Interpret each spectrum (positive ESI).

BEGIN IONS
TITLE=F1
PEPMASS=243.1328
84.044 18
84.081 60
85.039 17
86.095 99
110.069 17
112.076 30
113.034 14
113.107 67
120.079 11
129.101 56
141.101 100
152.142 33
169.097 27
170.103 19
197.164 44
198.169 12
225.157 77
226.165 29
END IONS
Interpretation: Ion formula probably C11H19N2O4+. This scan alone may not settle the call. Retention time: 1.5 min.

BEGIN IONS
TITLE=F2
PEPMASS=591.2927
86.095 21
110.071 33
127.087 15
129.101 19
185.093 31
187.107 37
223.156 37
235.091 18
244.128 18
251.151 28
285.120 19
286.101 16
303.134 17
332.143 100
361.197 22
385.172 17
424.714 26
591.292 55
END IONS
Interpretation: Low-mass fragments fit 127.087 C6H11N2O+, 110.071 C5H8N3+. Commonly read as 110.071 (histidine immonium), though other structures fit. No confident formula. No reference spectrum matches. Retention time: 2.2 min.

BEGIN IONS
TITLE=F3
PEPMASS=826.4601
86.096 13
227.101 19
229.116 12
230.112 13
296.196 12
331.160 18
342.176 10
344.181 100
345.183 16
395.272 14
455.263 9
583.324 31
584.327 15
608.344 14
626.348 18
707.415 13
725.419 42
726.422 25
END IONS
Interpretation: Low-mass fragments fit 86.096 C5H12N+. No confident formula. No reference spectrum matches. Retention time: 3.4 min.

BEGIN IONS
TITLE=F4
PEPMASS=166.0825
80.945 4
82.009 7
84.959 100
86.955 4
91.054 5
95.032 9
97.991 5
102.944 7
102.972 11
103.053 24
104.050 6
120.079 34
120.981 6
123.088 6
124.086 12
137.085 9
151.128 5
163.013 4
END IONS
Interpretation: Low-mass fragments fit 124.086 C6H10N3+. No confident formula. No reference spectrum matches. Retention time: 4.2 min.

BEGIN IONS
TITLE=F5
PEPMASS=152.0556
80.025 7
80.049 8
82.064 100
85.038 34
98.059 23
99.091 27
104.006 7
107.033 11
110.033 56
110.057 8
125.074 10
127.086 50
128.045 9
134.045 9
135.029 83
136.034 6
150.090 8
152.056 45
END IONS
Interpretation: Ion formula probably C4H10NO5+. Possibly formed in the source. Much of the strong signal is not assigned to this ion. Retention time: 1.0 min.

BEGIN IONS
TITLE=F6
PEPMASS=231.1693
84.080 14 C5H10N+
85.027 100 C4H5O2+
86.062 7
86.096 96 C5H12N+
87.097 8
95.058 7
110.071 15
116.072 8
126.057 10
129.103 15
137.129 11
153.037 8
155.015 7
156.074 12
159.084 7
164.085 7
181.089 8
229.158 7
END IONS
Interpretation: [M+H]+ of C11H22N2O3; a weak lead is ValylIsoleucine, CCC(C)C(NC(=O)C(N)C(C)C)C(=O)O or something close to it. Likely class: Carboxylic acids and derivatives. This scan alone may not settle the call. Retention time: 1.5 min.

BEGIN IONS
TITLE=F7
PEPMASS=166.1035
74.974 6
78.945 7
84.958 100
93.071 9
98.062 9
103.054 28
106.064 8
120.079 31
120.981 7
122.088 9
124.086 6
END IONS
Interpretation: No confident formula. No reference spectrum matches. Retention time: 4.1 min.

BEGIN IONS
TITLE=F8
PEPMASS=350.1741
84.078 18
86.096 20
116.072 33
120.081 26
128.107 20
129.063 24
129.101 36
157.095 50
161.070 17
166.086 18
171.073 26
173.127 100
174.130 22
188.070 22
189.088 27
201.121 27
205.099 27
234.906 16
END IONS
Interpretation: Ion C14H28N3O5S+, likely [M+H]+ of C14H27N3O5S; structure open. Retention time: 2.0 min.

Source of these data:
Species: Cutibacterium acnes
Acquired on: maXis
Preparation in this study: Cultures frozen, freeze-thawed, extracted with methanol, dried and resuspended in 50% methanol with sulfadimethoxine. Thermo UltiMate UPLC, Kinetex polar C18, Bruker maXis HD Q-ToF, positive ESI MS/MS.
Method: polar C18 reverse phase, positive ESI, maXis Q-ToF
Material: bacterial culture
Medium: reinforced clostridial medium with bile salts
Time: 72 h anaerobic incubation
Extract: methanol
Strain: Propionibacterium acnes SK182
Project: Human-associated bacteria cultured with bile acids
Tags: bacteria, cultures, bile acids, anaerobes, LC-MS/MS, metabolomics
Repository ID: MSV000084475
